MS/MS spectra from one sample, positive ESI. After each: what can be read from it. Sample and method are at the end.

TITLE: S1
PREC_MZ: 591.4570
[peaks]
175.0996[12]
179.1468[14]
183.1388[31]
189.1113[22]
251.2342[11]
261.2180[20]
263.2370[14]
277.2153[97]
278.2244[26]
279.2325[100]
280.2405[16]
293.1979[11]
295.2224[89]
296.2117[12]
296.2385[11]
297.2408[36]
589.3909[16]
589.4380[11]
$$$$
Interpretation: Tentative formulas, best first: C31H63N2O8+ (89% of fragment height). It comes off at 7.4 min.

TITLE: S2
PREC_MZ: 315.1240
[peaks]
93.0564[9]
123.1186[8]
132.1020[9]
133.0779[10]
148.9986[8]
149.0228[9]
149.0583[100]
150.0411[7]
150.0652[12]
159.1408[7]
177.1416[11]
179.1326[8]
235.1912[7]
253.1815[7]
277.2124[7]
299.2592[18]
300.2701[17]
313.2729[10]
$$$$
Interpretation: Likely Diethylene glycol dibenzoate, O=C(OCCOCCOC(=O)c1ccccc1)c1ccccc1 (C18H18O5, [M+H]+). A better scan would help confirm this. Confidence 0.86. It comes off at 7.5 min.
Candidates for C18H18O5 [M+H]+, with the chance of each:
  Diethylene glycol dibenzoate, O=C(OCCOCCOC(=O)c1ccccc1)c1ccccc1 0.86
  something else 0.14
Fragment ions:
  149.0583: C9H9O2+
  149.0228: C8H5O3+
  93.0564: C3H9O3+

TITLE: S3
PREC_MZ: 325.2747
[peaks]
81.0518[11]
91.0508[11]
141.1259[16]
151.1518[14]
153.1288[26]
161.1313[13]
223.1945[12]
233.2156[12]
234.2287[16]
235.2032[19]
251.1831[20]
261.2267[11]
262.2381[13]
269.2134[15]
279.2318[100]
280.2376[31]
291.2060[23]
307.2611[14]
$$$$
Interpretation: Ion formula probably C20H37O3+. A better scan would help confirm this. It comes off at 7.6 min.

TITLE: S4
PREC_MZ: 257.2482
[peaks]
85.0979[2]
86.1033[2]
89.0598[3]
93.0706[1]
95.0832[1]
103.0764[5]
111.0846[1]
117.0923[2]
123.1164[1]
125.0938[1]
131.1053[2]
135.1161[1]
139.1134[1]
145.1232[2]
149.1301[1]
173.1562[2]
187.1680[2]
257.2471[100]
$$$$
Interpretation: Ion formula probably C16H33O2+. It comes off at 7.6 min.

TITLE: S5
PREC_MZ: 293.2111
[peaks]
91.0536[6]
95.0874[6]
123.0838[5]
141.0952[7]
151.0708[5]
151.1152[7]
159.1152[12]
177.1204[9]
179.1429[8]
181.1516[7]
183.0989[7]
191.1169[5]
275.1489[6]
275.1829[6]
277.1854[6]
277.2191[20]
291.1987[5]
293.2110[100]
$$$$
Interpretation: Ion formula probably C18H29O3+. A better scan would help confirm this. It comes off at 7.6 min.

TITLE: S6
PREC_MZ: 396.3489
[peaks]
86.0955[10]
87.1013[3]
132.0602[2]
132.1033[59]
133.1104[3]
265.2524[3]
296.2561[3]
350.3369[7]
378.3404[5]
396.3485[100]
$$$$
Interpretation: Likely formula C24H45NO3 ([M+H]+, ion C24H46NO3+). Confidence 0.95. It comes off at 7.7 min.
Fragment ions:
  396.3485: C24H46NO3+ precursor
  378.3404: C24H44NO2+ loss of H2O
  296.2561: C18H34NO2+
  265.2524: C18H33O+
  132.1033: C6H14NO2+
  86.0955: C5H12N+

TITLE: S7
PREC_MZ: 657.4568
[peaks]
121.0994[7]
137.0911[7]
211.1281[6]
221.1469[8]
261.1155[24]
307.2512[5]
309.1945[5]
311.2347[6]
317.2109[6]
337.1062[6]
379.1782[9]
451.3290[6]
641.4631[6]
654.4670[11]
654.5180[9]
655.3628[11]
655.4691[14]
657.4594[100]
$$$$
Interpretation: The ion is C34H66NaO10+. This ion alone may not settle the call. It comes off at 7.7 min.

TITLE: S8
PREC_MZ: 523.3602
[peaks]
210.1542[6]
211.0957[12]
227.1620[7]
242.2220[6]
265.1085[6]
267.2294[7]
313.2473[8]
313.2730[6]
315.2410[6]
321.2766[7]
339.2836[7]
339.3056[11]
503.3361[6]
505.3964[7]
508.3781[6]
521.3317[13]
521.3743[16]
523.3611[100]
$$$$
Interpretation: The ion is C28H52NaO7+. This ion alone may not settle the call. It comes off at 7.7 min.

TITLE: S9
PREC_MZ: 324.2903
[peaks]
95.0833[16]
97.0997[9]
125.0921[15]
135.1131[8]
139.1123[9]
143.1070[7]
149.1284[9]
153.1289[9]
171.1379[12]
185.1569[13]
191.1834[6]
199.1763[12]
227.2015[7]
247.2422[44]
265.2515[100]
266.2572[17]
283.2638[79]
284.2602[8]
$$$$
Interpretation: Ion formula probably C20H38NO2+. Confidence 0.64. It comes off at 7.7 min.
Fragment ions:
  284.2602: C17H34NO2+ loss of C3H4
  283.2638: C18H35O2+ loss of C2H3N
  265.2515: C18H33O+ loss of C2H5NO
  247.2422: C18H31+ loss of C2H7NO2
  227.2015: C14H27O2+ loss of C6H11N
  171.1379: C10H19O2+
  153.1289: C10H17O+
  143.1070: C8H15O2+
  139.1123: C9H15O+
  97.0997: C7H13+

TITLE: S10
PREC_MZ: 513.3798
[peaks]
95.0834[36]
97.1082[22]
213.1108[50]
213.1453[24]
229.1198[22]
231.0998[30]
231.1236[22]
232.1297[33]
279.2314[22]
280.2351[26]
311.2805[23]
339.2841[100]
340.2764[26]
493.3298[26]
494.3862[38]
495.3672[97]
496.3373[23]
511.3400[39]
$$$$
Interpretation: Neutral losses: H2O to 495.3672. It comes off at 7.8 min.

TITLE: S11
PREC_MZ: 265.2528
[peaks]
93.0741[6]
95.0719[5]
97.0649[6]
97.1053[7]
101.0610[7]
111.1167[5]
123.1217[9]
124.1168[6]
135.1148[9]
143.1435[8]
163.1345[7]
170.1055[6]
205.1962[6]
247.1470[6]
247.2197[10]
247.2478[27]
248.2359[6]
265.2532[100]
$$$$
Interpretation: The ion is C18H33O+. A better scan would help confirm this. It comes off at 7.8 min.

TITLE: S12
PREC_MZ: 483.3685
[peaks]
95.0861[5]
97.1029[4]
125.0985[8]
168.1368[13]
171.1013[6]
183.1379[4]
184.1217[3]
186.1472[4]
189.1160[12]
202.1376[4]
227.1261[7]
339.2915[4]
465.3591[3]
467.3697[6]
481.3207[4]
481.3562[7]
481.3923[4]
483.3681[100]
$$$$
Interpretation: Ion formula probably C28H51O6+. This ion alone may not settle the call. It comes off at 7.8 min.

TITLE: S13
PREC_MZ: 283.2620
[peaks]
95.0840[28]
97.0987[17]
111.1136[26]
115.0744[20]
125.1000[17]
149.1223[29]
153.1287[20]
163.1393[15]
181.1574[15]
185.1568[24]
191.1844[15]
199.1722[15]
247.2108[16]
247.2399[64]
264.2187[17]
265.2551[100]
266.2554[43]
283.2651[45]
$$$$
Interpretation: The ion is C18H35O2+. It comes off at 7.9 min.

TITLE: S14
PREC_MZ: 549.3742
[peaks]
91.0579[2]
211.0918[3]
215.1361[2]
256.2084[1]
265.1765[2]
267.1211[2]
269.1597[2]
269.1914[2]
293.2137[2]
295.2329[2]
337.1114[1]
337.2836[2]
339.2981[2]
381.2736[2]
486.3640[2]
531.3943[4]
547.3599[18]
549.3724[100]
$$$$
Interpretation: The ion is C30H54NaO7+. This ion alone may not settle the call. It comes off at 7.9 min.

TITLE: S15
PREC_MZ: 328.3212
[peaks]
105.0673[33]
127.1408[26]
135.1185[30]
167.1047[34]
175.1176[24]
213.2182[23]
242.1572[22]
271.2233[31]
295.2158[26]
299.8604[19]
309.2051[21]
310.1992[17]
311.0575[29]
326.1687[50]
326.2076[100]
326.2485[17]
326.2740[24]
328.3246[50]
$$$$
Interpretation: Ion formula probably C20H42NO2+. A better scan would help confirm this. Much of the strong signal is not assigned to this ion. It comes off at 7.9 min.

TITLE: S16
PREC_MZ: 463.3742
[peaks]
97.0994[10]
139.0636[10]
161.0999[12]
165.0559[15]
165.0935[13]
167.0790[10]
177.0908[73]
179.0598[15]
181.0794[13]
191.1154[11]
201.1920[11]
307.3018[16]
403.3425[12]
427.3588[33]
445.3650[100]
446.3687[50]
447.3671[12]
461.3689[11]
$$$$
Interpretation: Ion formula probably C29H51O4+. A better scan would help confirm this. Confidence 0.81. It comes off at 7.9 min.
Fragment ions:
  445.3650: C29H49O3+ loss of H2O
  427.3588: C29H47O2+ loss of 2 H2O
  307.3018: C21H39O+
  177.0908: C11H13O2+
  165.0559: C9H9O3+

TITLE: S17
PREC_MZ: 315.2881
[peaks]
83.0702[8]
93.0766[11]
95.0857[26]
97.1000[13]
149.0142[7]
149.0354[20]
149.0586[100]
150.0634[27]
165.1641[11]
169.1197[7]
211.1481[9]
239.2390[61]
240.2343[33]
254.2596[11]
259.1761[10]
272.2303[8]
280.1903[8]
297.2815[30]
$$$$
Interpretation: Ion formula probably C19H39O3+. It comes off at 7.9 min.

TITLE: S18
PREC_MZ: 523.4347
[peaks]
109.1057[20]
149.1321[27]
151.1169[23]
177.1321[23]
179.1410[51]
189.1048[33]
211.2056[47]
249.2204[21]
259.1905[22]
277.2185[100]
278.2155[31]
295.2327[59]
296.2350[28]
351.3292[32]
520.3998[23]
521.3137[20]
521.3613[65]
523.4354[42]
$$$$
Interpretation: No annotation. It comes off at 7.9 min.

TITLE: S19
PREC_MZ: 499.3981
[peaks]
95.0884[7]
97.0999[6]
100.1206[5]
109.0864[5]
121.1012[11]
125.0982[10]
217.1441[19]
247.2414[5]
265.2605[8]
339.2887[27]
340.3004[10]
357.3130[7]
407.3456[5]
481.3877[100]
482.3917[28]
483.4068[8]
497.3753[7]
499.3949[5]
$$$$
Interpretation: Ion formula probably C29H55O6+. Confidence 0.61. It comes off at 7.9 min.
Fragment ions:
  499.3949: C29H55O6+ precursor
  481.3877: C29H53O5+ loss of H2O
  339.2887: C21H39O3+
  247.2414: C18H31+
  217.1441: C11H21O4+
  121.1012: C9H13+
  97.0999: C7H13+

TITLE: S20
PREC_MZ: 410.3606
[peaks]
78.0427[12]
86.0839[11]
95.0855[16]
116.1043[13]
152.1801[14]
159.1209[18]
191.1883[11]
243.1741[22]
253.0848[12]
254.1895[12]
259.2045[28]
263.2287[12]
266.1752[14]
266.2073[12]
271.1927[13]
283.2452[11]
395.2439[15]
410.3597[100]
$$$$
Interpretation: No confident match or formula. It comes off at 8.0 min.

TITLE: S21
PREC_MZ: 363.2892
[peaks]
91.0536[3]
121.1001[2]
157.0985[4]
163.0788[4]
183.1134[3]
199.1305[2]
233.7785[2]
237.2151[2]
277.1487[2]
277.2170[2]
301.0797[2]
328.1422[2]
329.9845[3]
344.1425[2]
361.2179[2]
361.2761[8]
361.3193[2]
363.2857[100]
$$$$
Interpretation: Ion formula probably C21H40NaO3+. This ion alone may not settle the call. It comes off at 8.0 min.

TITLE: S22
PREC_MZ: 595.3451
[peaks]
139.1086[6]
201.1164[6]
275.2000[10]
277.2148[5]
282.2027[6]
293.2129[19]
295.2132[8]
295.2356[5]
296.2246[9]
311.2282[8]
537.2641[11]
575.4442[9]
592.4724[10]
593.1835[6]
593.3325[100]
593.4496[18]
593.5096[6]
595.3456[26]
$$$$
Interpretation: Ion formula probably C30H52NaO10+. This ion alone may not settle the call. It comes off at 8.0 min.

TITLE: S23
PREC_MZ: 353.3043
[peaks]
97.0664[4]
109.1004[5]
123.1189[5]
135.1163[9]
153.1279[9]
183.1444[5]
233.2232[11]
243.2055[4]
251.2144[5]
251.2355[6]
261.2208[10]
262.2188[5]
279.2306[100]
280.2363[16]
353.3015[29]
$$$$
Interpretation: A weak lead: FA 18:2;O ester of butanol, C22H40O3, [M+H]+. Confidence 0.55. It comes off at 8.1 min.
Fragment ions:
  353.3015: C22H41O3+ precursor
  279.2306: C18H31O2+ loss of C4H10O
  251.2355: C17H31O+
  153.1279: C10H17O+
  135.1163: C10H15+
  109.1004: C8H13+
  97.0664: C6H9O+

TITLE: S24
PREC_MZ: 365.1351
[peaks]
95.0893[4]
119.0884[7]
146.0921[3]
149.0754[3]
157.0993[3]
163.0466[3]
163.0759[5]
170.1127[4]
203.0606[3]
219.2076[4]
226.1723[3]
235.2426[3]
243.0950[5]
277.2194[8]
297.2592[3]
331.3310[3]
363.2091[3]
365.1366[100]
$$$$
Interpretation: Ion formula probably C20H22NaO5+. This ion alone may not settle the call. It comes off at 8.1 min.

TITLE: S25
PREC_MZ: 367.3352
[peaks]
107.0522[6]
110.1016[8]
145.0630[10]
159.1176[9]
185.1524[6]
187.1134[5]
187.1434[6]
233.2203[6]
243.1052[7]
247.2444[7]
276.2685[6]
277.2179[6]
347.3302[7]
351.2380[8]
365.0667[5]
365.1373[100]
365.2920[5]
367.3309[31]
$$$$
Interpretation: Ion formula probably C27H43+. A better scan would help confirm this. Much of the strong signal is not assigned to this ion. It comes off at 8.1 min.

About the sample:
Source: Homo sapiens
Instrument: maXis
Sample metadata: method: reverse phase C18, positive ESI, maXis II; material: skin swab; treatment: decomposition of donor body outdoors; extract: 80% methanol; clinical group: deceased
Project: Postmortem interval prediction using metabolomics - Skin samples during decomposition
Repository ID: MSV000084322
